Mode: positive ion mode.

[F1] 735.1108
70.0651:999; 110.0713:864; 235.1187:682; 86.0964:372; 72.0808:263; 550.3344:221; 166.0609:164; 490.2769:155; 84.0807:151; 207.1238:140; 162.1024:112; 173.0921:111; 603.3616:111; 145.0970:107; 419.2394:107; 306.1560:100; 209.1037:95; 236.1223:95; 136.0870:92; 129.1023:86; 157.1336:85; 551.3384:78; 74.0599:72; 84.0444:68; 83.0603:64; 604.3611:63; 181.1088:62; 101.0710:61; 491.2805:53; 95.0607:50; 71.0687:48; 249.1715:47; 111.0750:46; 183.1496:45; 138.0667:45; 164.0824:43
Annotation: By mass alone: 173.0921 C7H13N2O3+, 162.1024 C9H12N3+, 157.1336 C8H17N2O+, 145.0970 C6H13N2O2+, 136.0870 C7H10N3+, 129.1023 C6H13N2O+, 110.0713 C5H8N3+, 101.0710 C4H9N2O+, 86.0964 C5H12N+, 84.0807 C5H10N+, 84.0444 C4H6NO+, 83.0603 C4H7N2+, 74.0599 C3H8NO+, 72.0808 C4H10N+, 70.0651 C4H8N+. RT 4.2 min.

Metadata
Organism or sample type: Mus musculus
Mass spectrometer: Q Exactive
Study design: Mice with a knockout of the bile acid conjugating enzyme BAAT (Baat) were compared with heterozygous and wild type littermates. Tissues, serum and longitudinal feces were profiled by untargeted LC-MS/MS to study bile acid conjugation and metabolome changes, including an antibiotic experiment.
Genotype: Baat knockout
Material: jejunum
Extract: 70% methanol
Dataset: BAAT knockout mouse metabolome
